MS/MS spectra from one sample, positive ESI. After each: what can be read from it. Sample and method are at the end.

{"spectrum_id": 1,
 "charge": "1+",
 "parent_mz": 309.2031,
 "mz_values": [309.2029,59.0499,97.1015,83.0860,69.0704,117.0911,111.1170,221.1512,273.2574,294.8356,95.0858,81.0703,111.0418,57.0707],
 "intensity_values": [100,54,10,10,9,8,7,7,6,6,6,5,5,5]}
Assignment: Best ion formula, uncertain: C16H30NaO4+. Elutes at 2202 s.
Annotated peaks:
  57.0707 C4H9+
  59.0499 C3H7O+
  69.0704 C5H9+
  81.0703 C6H9+
  83.0860 C6H11+
  95.0858 C7H11+
  97.1015 C7H13+
  111.0418 C4H8NaO2+ (C12H22O2 lost)
  111.1170 C8H15+ (C8H15NaO4 lost)
  117.0911 C6H13O2+ (C10H17NaO2 lost)
  221.1512 C12H22NaO2+ (C4H8O2 lost)
  309.2029 C16H30NaO4+ (precursor)
Candidates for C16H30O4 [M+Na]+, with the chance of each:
  3-butanoyloxydodecanoic acid, CCCCCCCCCC(CC(=O)O)OC(=O)CCC: 20%
  not listed: 80%

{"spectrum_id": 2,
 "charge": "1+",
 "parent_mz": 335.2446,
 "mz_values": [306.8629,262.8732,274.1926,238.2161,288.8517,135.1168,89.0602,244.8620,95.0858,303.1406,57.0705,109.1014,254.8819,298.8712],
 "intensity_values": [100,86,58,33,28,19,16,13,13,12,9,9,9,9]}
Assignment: By mass alone: 135.1168 C10H15+, 109.1014 C8H13+, 95.0858 C7H11+, 89.0602 C4H9O2+, 57.0705 C4H9+. Elutes at 2202 s.

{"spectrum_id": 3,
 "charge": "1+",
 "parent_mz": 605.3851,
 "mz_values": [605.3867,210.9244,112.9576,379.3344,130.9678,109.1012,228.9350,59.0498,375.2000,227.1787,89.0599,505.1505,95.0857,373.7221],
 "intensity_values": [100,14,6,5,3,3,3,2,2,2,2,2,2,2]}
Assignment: By mass alone: 109.1012 C8H13+, 95.0857 C7H11+, 89.0599 C4H9O2+, 59.0498 C3H7O+. Elutes at 2204 s.

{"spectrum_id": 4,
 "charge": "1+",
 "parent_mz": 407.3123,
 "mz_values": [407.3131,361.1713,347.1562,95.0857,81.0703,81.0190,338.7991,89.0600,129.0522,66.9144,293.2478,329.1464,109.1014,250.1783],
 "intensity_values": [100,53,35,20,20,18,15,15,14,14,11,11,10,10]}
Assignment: Best ion formula, uncertain: C23H44NaO4+. Elutes at 2206 s.

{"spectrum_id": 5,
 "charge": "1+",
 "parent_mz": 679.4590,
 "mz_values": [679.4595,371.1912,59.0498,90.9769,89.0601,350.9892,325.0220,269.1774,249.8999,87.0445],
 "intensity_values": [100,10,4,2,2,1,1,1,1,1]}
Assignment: Tentatively PPG (11), CC(O)COC(C)COC(C)COC(C)COC(C)COC(C)COC(C)COC(C)COC(C)COC(C)COC(C)CO (C33H68O12, [M+Na]+). This ion alone may not settle the call. Elutes at 2209 s.
Annotated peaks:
  59.0498 C3H7O+
  87.0445 C4H7O2+
  89.0601 C4H9O2+
  371.1912 C15H31O10+
  679.4595 C33H68NaO12+ (precursor)

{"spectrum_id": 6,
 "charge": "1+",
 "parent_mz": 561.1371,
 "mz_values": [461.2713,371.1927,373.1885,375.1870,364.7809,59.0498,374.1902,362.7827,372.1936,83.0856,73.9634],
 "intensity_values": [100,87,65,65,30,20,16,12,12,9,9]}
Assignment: By mass alone: 83.0856 C6H11+, 59.0498 C3H7O+. Elutes at 2209 s.

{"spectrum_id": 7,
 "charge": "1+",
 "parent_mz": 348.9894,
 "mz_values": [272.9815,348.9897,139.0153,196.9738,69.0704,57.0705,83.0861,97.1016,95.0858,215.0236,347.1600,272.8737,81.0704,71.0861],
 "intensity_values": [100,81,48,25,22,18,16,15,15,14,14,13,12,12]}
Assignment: The ion is C9H18Cl3NaO4P+. Elutes at 2209 s.

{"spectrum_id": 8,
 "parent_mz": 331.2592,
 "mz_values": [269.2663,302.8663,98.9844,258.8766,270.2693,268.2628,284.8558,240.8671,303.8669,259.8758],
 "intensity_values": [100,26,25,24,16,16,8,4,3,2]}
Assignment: Best ion formula, uncertain: C20H36NaO2+. This ion alone may not settle the call. Some main peaks are unassigned, so the spectrum may be mixed. Elutes at 2211 s.

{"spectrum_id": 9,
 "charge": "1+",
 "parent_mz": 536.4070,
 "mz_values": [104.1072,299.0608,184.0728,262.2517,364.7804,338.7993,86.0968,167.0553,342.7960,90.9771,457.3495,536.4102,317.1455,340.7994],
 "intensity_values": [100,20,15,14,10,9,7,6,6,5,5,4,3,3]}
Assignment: Tentatively the lipid LPC O-20:1 (C28H58NO6P, [M+H]+). This spectrum alone may not be enough to confirm it. Elutes at 2212 s.
Annotated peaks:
  86.0968 C5H12N+
  104.1072 C5H14NO+
  184.0728 C5H15NO4P+
  536.4102 C28H59NO6P+ (precursor)

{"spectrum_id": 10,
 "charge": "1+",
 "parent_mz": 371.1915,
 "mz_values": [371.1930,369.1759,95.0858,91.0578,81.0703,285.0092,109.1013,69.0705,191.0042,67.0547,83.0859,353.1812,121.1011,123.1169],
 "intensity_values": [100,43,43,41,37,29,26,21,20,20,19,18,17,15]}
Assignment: Best ion formula, uncertain: C15H31O10+. Possibly formed in the source. Elutes at 2212 s.
Annotated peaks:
  67.0547 C5H7+
  69.0705 C5H9+
  81.0703 C6H9+
  83.0859 C6H11+
  95.0858 C7H11+
  109.1013 C8H13+
  121.1011 C9H13+
  123.1169 C9H15+
  191.0042 C2H7O10+ (C13H24 lost)
  353.1812 C15H29O9+ (H2O lost)
  371.1930 C15H31O10+ (precursor)

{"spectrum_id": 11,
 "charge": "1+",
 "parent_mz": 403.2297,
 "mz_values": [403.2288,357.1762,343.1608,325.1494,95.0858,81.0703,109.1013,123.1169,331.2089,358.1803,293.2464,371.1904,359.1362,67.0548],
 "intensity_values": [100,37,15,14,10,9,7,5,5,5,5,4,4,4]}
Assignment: By mass alone: 123.1169 C9H15+, 109.1013 C8H13+, 95.0858 C7H11+, 81.0703 C6H9+, 67.0548 C5H7+. Elutes at 2214 s.

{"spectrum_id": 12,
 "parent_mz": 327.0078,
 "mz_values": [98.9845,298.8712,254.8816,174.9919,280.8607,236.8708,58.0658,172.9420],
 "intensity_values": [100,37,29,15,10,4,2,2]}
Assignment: Best ion formula, uncertain: C9H19Cl3O4P+. Likely class: Organic phosphoric acids and derivatives. Elutes at 2214 s.
Candidates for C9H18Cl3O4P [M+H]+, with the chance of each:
  Tris(1-chloro-2-propyl)phosphate, CC(CCl)OP(=O)(OC(C)CCl)OC(C)CCl: 22%
  not listed: 78%

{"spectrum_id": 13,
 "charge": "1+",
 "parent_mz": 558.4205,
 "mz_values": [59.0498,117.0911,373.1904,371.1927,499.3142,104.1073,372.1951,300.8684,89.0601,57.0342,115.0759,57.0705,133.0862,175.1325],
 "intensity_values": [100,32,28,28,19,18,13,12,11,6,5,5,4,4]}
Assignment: Likely PPG (9), CC(O)COC(C)COC(C)COC(C)COC(C)COC(C)COC(C)COC(C)COC(C)CO (C27H56O10, [M+NH4]+). Likely class: Organooxygen compounds. Elutes at 2218 s.
Annotated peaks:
  57.0342 C3H5O+
  57.0705 C4H9+
  59.0498 C3H7O+
  89.0601 C4H9O2+ (piece *COC(C)CO)
  115.0759 C6H11O2+
  117.0911 C6H13O2+
Candidates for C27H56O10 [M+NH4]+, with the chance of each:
  PPG (9), CC(O)COC(C)COC(C)COC(C)COC(C)COC(C)COC(C)COC(C)COC(C)CO: 84%
  not listed: 16%

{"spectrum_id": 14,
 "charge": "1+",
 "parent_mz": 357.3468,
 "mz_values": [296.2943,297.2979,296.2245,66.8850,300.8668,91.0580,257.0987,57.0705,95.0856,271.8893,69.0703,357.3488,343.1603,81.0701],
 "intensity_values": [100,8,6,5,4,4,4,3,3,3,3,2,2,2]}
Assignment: Best ion formula, uncertain: C21H45N2O2+. Elutes at 2220 s.

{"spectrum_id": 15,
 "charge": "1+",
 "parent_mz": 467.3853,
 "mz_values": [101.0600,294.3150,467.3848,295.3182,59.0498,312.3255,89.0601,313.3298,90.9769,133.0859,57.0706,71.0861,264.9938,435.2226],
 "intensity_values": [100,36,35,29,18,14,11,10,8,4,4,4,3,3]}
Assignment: By mass alone: 101.0600 C5H9O2+, 89.0601 C4H9O2+, 59.0498 C3H7O+. Elutes at 2222 s.

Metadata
Organism: Bathymodiolus brooksi
Instrument: Q Exactive
Preparation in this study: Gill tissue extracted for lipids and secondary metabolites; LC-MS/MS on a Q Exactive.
Material: gill tissue
Title: Bathymodiolus comp
Repository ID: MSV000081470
